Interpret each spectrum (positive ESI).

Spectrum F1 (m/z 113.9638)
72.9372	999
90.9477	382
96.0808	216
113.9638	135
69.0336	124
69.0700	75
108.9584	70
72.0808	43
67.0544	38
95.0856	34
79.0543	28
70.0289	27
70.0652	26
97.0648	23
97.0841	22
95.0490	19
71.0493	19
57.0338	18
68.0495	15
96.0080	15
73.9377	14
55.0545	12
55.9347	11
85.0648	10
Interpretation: Likely iron adduct ion: FeC2H4NO+. This scan alone may not settle the call. tR 13 s.

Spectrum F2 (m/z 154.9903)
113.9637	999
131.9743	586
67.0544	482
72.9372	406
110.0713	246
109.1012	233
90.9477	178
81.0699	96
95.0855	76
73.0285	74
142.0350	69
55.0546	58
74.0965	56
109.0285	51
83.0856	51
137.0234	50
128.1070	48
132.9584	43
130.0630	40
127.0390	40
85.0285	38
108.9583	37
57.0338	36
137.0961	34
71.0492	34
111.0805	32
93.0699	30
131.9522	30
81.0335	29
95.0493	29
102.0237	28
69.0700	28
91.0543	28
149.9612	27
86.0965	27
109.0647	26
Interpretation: Likely iron adduct ion: FeC4H7N2O+. tR 14 s.

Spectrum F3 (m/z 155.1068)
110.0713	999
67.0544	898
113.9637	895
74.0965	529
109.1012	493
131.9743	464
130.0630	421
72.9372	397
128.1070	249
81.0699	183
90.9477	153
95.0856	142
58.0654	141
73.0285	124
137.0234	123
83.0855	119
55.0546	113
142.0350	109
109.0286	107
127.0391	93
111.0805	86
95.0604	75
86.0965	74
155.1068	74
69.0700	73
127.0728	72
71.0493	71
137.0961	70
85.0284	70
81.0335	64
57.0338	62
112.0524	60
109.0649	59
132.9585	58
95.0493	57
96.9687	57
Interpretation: Best ion formula, uncertain: C9H15O2+. This scan alone may not settle the call. Some main peaks are unassigned, so the spectrum may be mixed. tR 14 s.

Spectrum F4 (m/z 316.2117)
316.2115	999 "C16H30NO5+ precursor"
216.1230	595 "C10H18NO4+"
102.0914	266 "C5H12NO+"
176.0918	168 "C7H14NO4+"
159.0651	120 "C7H11O4+"
123.1168	95 "C9H15+"
116.1070	52 "C6H14NO+"
217.1264	37
115.0389	35 "C5H7O3+"
85.0648	35 "C5H9O+"
81.0699	27 "C6H9+"
84.0808	27 "C5H10N+"
57.0702	18
184.1695	16
144.0656	15
260.1495	15
62.0603	15
99.0441	14
128.1070	13
118.0863	10
83.0856	9
103.0945	7
193.1387	7
177.0953	6
Interpretation: [M+H]+ of C16H29NO5; best candidate, uncertain: COC(=O)CCC(=O)OCCN1C(C)(C)CC(O)CC1(C)C. tR 16 s.
Candidates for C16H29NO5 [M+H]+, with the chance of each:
- COC(=O)CCC(=O)OCCN1C(C)(C)CC(O)CC1(C)C (64%)
- C=C(CC(=O)OC)OOCCN1C(C)(C)CC(O)CC1(C)C (6%)
- COC(=O)CCC(=O)OCCN1C(C)(C)CCC(O)C1(C)C (3%)
- other (27%)

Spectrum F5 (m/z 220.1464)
220.1464	999 "C11H23ClNO+ precursor"
120.0575	601 "C5H11ClN+"
80.0262	200 "C2H7ClN+"
123.1168	63 "C9H15+ loss of C2H8ClNO"
85.0648	43 "C5H9O+"
104.1070	43 "C5H14NO+"
164.0837	42 "C7H15ClNO+ loss of C4H8"
191.0391	26
200.0444	24
57.0702	20
121.0610	17
161.0286	13
73.0285	13
170.0339	12
81.0699	12
118.0863	12
158.9959	11
85.0284	11
155.0283	10
83.0855	10
175.0751	9
74.0601	9
86.0963	7
177.0069	7
62.9997	7
203.0700	6
102.0916	6
152.0232	6
Interpretation: Ion C11H23ClNO+, likely [M+H]+ of C11H22ClNO; structure open. tR 17 s.
Candidates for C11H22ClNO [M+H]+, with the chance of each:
- CC1(C)CC(O)CC(C)(C)N1CCCl (in silico) (18%)
- other (82%)

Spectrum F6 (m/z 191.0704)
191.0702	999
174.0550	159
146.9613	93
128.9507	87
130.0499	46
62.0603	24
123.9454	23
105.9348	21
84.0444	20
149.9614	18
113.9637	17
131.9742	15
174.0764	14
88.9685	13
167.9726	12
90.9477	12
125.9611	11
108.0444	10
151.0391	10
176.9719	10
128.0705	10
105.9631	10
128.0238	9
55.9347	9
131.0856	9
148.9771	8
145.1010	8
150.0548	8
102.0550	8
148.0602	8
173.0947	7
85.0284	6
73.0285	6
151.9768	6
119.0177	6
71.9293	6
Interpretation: Best ion formula, uncertain: C11H11O3+. This scan alone may not settle the call. tR 20 s.

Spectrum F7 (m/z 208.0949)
144.0655	999 "C6H10NO3+ loss of C3H5Na"
98.0601	275 "C5H8NO+"
135.0441	250 "C8H7O2+ loss of CH8NNaO"
124.0732	185 "C5H11NNaO+ loss of C4H4O2"
84.9597	181
208.0952	165 "C9H15NNaO3+ precursor"
120.0808	100 "C8H10N+ loss of CH5NaO3"
166.0529	100
107.0104	99 "C4H4NaO2+"
143.9968	98
151.0390	92
133.0648	85 "C9H9O+ loss of H6NNaO2"
149.0231	80
167.0699	73 "C9H11O3+ loss of H4NNa"
56.0498	63 "C3H6N+"
108.0444	60 "C6H6NO+"
150.0548	59
161.0960	58
101.0598	58 "C5H9O2+"
74.0237	56 "C2H4NO2+"
93.0699	55 "C7H9+"
191.0696	51
190.0518	49
180.0653	44
69.0337	43 "C4H5O+"
149.0596	41 "C9H9O2+ loss of H6NNaO"
136.0479	41
83.0491	40 "C5H7O+"
147.1168	39
102.9703	39
180.1017	38
166.0854	36
81.0698	36
105.0699	34
145.0668	34
85.0285	32
Interpretation: Best ion formula, uncertain: C9H15NNaO3+. This ion alone may not settle the call. tR 22 s.

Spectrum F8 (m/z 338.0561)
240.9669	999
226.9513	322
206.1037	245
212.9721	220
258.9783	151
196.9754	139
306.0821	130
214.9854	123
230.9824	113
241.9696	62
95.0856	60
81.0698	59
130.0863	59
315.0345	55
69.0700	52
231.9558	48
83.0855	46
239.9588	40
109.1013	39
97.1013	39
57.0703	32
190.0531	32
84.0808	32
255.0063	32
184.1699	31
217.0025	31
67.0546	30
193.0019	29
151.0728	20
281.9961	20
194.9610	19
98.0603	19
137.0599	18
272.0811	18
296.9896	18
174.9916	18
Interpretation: Reads as inorganic or metal-containing ion. tR 23 s.

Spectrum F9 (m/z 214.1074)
172.0968	999 "C8H14NO3+ loss of C2H2O"
151.0727	468
139.0727	274
214.1070	227 "C10H16NO4+ precursor"
128.9508	206
146.9614	178
57.0702	108 "C4H9+"
86.0964	101 "C5H12N+"
183.0990	86
85.0648	66 "C5H9O+"
113.9637	52
173.1004	51
149.9610	43
105.9348	35
172.9771	34
131.9743	32
167.9716	31
123.9454	29
148.9770	27
154.0862	26
195.0771	25
102.0186	25
153.0883	22
129.0911	21
88.9684	20
144.1019	18
81.0699	16
90.9477	15
58.0735	14
125.9610	14
69.0700	14
70.0652	14
165.0659	13
72.9372	13
149.9415	13
196.0966	12
Interpretation: Ion C10H16NO4+, likely [M+H]+ of C10H15NO4; structure open. tR 23 s.

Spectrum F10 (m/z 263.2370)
263.2371	999 "C18H31O+ precursor"
245.2264	552 "C18H29+ loss of H2O"
95.0856	455 "C7H11+"
81.0700	434 "C6H9+"
109.1013	328 "C8H13+"
67.0544	204 "C5H7+"
123.1169	193 "C9H15+"
147.1170	179 "C11H15+"
133.1013	153 "C10H13+"
121.1013	152
149.1326	147 "C11H17+"
161.1326	144 "C12H17+"
245.0811	140
135.1170	132 "C10H15+"
217.0857	124
93.0700	122 "C7H9+"
163.1483	112 "C12H19+"
175.1482	109 "C13H19+ loss of C5H12O"
119.0856	103 "C9H11+"
57.0702	96 "C4H9+"
83.0855	92 "C6H11+"
165.1640	89 "C12H21+ loss of C6H10O"
107.0855	87 "C8H11+"
105.0700	86 "C8H9+"
217.0507	83
69.0699	81 "C5H9+"
137.1326	80 "C10H17+"
189.1647	71 "C14H21+ loss of C4H10O"
97.1013	69 "C7H13+"
219.0654	69
245.1533	63
71.0856	62 "C5H11+"
189.0913	58
179.1797	56 "C13H23+ loss of C5H8O"
151.1481	55 "C11H19+"
99.0805	52 "C6H11O+"
Interpretation: Ion formula C18H31O+; adduct and structure open. tR 25 s.

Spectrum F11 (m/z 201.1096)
151.0728	999
139.0728	503
155.0816	332
183.0767	263
157.0573	183
155.0965	144
183.0998	121 "C6H11N6O+ loss of H2O"
169.0832	119
131.9744	109
165.0914	102
57.0702	99
148.0519	93
102.0914	88
140.0698	85
127.0280	75
142.0499	69
139.0863	68
177.9802	66
144.0546	66
141.0439	61
159.9699	56
81.0336	56
149.9849	55
158.0813	51
164.0900	50
137.0961	49
81.0700	48
153.0910	46
114.0551	46
174.0547	46
119.0856	44
93.0700	44
95.0856	42
198.0076	40
182.1057	38
79.0543	38
Interpretation: Best ion formula, uncertain: C6H13N6O2+. This scan alone may not settle the call. tR 28 s.
Candidates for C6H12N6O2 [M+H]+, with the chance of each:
- COCNc1nc(N)nc(NCO)n1 (30%)
- other (70%)

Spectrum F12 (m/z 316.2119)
316.2116	999 "C16H30NO5+ precursor"
216.1231	733 "C10H18NO4+"
102.0914	470 "C5H12NO+"
176.0919	199 "C7H14NO4+"
123.1169	133 "C9H15+"
159.0652	130 "C7H11O4+"
85.0649	48 "C5H9O+"
115.0391	46 "C5H7O3+"
217.1265	43
81.0700	39 "C6H9+"
84.0808	32 "C5H10N+"
62.0603	32 "C2H8NO+"
128.1069	29
57.0702	25
144.0655	24
184.1699	23
99.0438	21
116.1070	19
229.0156	18
67.0545	17
150.0637	15
149.0598	14
260.1493	14
69.0701	13
95.0856	13
103.0948	13
151.0729	12
83.0855	12
177.0947	12
141.0013	10
Interpretation: [M+H]+ of C16H29NO5; best candidate, uncertain: COC(=O)CCC(=O)OCCN1C(C)(C)CC(O)CC1(C)C. tR 28 s.
Candidates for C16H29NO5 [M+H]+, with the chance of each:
- COC(=O)CCC(=O)OCCN1C(C)(C)CC(O)CC1(C)C (63%)
- C=C(CC(=O)OC)OOCCN1C(C)(C)CC(O)CC1(C)C (6%)
- COC(=O)CCC(=O)OCCN1C(C)(C)CCC(O)C1(C)C (3%)
- other (28%)

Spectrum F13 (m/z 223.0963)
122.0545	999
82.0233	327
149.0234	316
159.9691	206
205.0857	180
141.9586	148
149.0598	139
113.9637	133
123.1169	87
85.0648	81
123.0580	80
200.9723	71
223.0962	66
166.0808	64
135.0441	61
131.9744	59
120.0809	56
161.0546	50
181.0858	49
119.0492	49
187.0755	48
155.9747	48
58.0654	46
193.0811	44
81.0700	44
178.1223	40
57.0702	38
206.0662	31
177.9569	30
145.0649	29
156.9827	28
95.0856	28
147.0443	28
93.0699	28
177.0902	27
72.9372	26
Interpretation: Ion C12H15O4+, likely [M+H]+ of C12H14O4; structure open. tR 29 s.

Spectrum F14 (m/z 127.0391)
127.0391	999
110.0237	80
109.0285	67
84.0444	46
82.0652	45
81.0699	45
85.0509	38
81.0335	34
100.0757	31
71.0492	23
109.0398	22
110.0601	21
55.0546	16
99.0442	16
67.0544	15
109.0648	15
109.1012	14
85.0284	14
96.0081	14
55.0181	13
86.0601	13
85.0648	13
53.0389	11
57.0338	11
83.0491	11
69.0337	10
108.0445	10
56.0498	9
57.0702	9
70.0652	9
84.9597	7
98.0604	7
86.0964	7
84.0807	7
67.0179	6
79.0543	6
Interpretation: Precursor loses H2O to 109.0285, CO to 99.0442, C2H2O to 85.0284, CH2O2 to 81.0335. Low-mass fragments fit 109.0285 C6H5O2+, 99.0442 C5H7O2+, 96.0081 C4H2NO2+, 85.0284 C4H5O2+, 83.0491 C5H7O+, 81.0335 C5H5O+, 79.0543 C6H7+, 71.0492 C4H7O+, 69.0337 C4H5O+, 67.0544 C5H7+, 67.0179 C4H3O+, 57.0338 C3H5O+, 55.0546 C4H7+, 55.0181 C3H3O+, 53.0389 C4H5+. tR 29 s.

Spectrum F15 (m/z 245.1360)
151.0728	999
195.0991	207 "C7H11N6O+ loss of CH6O2"
165.0885	191 "C6H9N6+ loss of C2H8O3"
213.1095	151 "C7H13N6O2+ loss of CH4O"
163.0727	90 "C6H7N6+ loss of C2H10O3"
181.0833	85 "C6H9N6O+ loss of C2H8O2"
205.0100	62
183.0991	51 "C6H11N6O+ loss of C2H6O2"
144.1020	50
181.0976	36
152.0778	24
227.1253	21
100.0756	20
87.0441	19
104.0708	17
154.0860	17
133.1012	14
81.0700	12
147.1168	11
161.1323	11
95.0857	11
121.1013	11
57.0702	11
113.0346	11
196.1005	10
Interpretation: Best ion formula, uncertain: C8H17N6O3+. This scan alone may not settle the call. tR 30 s.
Candidates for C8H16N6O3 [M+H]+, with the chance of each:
- COCNc1nc(NCO)nc(NCOC)n1 (25%)
- COCN(COC)c1nc(N)nc(NCO)n1 (11%)
- other (64%)

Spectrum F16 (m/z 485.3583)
184.1698	999 "C11H22NO+"
485.3586	465 "C26H49N2O6+ precursor"
102.0915	217 "C5H12NO+"
84.0808	101 "C5H10N+"
385.2693	81 "C20H37N2O5+"
185.1732	78
128.1070	42 "C7H14NO+"
285.1819	38
302.1953	31
227.1392	31
123.1169	31
202.1074	29
245.1497	29
169.0973	26
345.2385	23
166.1590	16
85.0650	15
386.2729	13
Interpretation: Best ion formula, uncertain: C26H49N2O6+. tR 31 s.
Candidates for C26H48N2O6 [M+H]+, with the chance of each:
- CC1(C)CC(O)CC(C)(C)N1CCOC(=O)CCC(=O)OCCN1C(C)(C)CC(O)CC1(C)C (in silico) (16%)
- other (84%)

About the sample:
Sample origin: Alternaria
Instrument: Q Exactive
Extract: ethyl acetate
Method: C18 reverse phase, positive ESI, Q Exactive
Material: fungal culture extract
Time: 3 weeks
Data set: Chemical and Genetic Fungal Diversity
Accession: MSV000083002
